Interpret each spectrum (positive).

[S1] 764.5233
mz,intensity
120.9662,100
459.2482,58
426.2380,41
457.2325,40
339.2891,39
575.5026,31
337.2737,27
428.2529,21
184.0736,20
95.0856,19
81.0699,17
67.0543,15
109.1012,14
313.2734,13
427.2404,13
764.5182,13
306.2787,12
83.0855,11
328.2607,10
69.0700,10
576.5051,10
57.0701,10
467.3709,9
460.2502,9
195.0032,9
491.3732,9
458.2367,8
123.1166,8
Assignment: Best ion formula, uncertain: C41H76NNaO8P+. Another ion of the same compound would help confirm this. RT 10.6 min.

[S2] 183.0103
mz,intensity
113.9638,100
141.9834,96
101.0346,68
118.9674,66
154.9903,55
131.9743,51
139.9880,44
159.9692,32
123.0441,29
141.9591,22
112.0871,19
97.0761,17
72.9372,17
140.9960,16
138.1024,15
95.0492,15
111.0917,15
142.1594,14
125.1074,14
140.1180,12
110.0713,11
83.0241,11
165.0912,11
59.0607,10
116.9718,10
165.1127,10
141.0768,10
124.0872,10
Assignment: Fragments with one fitting formula: 123.0441 C7H7O2+, 95.0492 C6H7O+. No confident formula. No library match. RT 10.8 min.

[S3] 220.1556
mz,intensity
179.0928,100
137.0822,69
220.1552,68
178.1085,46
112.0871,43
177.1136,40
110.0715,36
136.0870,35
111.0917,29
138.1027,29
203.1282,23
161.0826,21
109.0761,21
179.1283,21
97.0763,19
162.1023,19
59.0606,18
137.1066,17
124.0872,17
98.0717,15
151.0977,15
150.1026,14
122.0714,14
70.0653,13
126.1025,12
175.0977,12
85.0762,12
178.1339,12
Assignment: Neutral losses: NH3 to 203.1282, C3H6 to 178.1085, C2H7N to 175.0977, C3H9N to 161.0826. Best ion formula, uncertain: C11H18N5+. RT 10.7 min.

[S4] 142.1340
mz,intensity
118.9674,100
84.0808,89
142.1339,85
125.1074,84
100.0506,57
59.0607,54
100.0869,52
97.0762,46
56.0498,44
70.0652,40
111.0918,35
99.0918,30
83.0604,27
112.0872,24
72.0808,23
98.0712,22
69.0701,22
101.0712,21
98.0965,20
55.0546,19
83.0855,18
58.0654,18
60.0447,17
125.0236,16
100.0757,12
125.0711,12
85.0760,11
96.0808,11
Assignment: Neutral losses: NH3 to 125.1074, CH5N to 111.0918, C3H6 to 100.0869, C2H7N to 97.0762. Composition C7H16N3+; not identified further. RT 10.9 min.

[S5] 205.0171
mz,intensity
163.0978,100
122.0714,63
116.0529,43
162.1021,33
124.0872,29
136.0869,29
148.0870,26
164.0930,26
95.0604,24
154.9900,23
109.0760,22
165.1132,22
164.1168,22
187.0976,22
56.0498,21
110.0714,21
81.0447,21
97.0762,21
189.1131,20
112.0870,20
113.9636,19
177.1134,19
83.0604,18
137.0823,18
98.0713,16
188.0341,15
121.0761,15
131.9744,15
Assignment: No confident formula. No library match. RT 10.9 min.

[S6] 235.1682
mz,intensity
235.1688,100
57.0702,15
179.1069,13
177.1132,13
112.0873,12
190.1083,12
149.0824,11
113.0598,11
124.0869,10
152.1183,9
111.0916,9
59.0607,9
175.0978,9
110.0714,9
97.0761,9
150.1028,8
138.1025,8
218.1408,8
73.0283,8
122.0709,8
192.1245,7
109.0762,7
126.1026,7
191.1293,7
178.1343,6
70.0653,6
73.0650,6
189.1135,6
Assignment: Neutral losses: NH3 to 218.1408. Fragments with one fitting formula: 149.0824 C7H9N4+, 124.0869 C6H10N3+, 113.0598 C6H9O2+, 112.0873 C5H10N3+, 57.0702 C4H9+. No confident formula. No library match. RT 10.8 min.

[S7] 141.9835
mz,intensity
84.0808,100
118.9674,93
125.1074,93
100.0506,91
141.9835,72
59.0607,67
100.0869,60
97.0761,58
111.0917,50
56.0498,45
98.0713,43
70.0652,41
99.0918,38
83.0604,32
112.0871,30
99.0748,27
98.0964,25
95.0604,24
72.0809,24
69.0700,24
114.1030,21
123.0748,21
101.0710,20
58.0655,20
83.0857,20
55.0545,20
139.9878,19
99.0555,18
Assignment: No confident formula. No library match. RT 10.9 min.

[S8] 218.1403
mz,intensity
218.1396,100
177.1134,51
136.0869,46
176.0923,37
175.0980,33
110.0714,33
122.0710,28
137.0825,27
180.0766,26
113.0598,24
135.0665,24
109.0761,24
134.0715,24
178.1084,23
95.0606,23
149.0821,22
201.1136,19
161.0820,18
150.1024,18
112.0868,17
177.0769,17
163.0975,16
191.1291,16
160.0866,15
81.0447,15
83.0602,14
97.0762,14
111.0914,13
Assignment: Neutral losses: NH3 to 201.1136, HCN to 191.1291, C3H6 to 176.0923. Best ion formula, uncertain: C11H16N5+. RT 10.8 min.

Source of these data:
Acquired on: Q Exactive
Sample metadata: method: C18 reverse phase, positive ESI, Q Exactive; run type: standard; extract: ethyl acetate
Dataset: Chemical and Genetic Fungal Diversity
